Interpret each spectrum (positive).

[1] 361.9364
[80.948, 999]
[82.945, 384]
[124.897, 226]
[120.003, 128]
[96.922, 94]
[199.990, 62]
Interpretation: Likely inorganic or metal-containing ion. Confidence 0.65. Observed at 35 s.

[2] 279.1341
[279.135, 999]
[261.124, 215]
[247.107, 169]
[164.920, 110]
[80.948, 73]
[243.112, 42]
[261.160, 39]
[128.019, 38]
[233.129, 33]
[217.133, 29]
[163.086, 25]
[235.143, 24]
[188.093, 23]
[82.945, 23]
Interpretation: Mass differences fit H2O to 261.124, CH4O to 247.107, CH2O2 to 233.129. Observed at 39 s.

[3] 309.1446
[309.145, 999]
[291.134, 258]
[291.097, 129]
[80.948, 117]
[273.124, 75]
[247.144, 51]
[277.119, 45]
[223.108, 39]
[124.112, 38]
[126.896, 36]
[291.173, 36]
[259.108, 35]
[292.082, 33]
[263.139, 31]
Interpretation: Mass differences fit H2O to 291.134, CH4O to 277.119, 2 H2O to 273.124, CH2O2 to 263.139. By mass alone: 124.112 C8H14N+. Observed at 39 s.

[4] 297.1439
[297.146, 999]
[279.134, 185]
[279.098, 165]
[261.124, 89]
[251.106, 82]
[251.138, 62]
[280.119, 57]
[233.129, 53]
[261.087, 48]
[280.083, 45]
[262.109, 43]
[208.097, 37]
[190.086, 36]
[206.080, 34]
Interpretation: Ion formula probably C14H21N2O5+. Confidence 0.76. Observed at 89 s.
Peak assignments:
  297.146: precursor
  280.119: C14H18NO5+ (loss of NH3)
  279.134: C14H19N2O4+ (loss of H2O)
  262.109: C14H16NO4+ (loss of H2O + NH3)
  261.124: C14H17N2O3+ (loss of 2 H2O)
  233.129: C13H17N2O2+ (loss of CH2O2 + H2O)
  208.097: C11H14NO3+ (loss of C3H7NO2)
  190.086: C11H12NO2+

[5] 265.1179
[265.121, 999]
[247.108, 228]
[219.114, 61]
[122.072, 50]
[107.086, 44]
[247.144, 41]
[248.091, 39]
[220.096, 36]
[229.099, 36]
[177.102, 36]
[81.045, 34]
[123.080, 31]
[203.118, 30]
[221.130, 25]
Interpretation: Candidate ion formulas, none certain: C13H17N2O4+ (45% of fragment height). The first would be C13H16N2O4 as [M+H]+. Assuming C13H17N2O4+: fragments: 248.091 C13H14NO4+, 247.108 C13H15N2O3+, 221.130 C12H17N2O2+, 220.096 C12H14NO3+, 219.114 C12H15N2O2+, 203.118 C12H15N2O+, 177.102 C10H13N2O+, 123.080 C8H11O+, 107.086 C8H11+, 81.045 C4H5N2+. Mass differences fit NH3 to 248.091, H2O to 247.108, CH3NO to 220.096, CH2O2 to 219.114. Observed at 89 s.

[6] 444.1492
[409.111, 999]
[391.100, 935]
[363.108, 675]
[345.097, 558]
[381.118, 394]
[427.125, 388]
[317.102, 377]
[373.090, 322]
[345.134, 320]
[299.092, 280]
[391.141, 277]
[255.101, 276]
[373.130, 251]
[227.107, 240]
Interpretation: Likely formula C19H22O11 ([M+NH4]+, ion C19H26NO11+). Confidence 0.98. Observed at 132 s.
Peak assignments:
  427.125: C19H23O11+ (loss of NH3)
  381.118: C18H21O9+ (loss of CH5NO2)
  363.108: C18H19O8+ (loss of CH7NO3)
  345.097: C18H17O7+ (loss of CH9NO4)
  317.102: C17H17O6+
  299.092: C17H15O5+
  255.101: C16H15O3+
  227.107: C15H15O2+

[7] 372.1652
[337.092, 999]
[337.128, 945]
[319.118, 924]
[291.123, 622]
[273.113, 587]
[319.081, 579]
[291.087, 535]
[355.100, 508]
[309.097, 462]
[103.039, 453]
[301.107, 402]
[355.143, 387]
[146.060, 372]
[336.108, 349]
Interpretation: Composition C17H26NO8+; not identified further. Confidence 1.00. Observed at 166 s.
Peak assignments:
  337.128: C17H21O7+ (loss of H2O + NH3)
  319.118: C17H19O6+ (loss of 2 H2O + NH3)
  309.097: C15H17O7+ (loss of C2H9NO)
  301.107: C17H17O5+ (loss of H9NO3)
  291.123: C16H19O5+ (loss of CH7NO3)
  291.087: C15H15O6+ (loss of C2H11NO2)
  273.113: C16H17O4+ (loss of CH9NO4)
  103.039: C4H7O3+

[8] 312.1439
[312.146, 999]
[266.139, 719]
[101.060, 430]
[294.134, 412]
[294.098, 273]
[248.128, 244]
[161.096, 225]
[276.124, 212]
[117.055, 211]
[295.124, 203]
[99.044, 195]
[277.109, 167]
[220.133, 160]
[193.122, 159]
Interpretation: Likely formula C15H21NO6 ([M+H]+, ion C15H22NO6+). Confidence 0.89. Observed at 200 s.
Peak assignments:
  312.146: precursor
  294.134: C15H20NO5+ (loss of H2O)
  276.124: C15H18NO4+ (loss of 2 H2O)
  266.139: C14H20NO4+ (loss of CH2O2)
  248.128: C14H18NO3+ (loss of CH2O2 + H2O)
  220.133: C13H18NO2+ (loss of C2H4O4)
  193.122: C12H17O2+
  161.096: C11H13O+
  117.055: C5H9O3+
  101.060: C5H9O2+
  99.044: C5H7O2+

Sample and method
Source given for the study: environmental samples
MS platform: Q Exactive
Extract: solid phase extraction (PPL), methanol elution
Setting: reef
Depth (m): 10
Method: C18 reverse phase, Q Exactive
Material: seawater dissolved organic matter
Dataset: DOM samples from Aruba 2019
Repository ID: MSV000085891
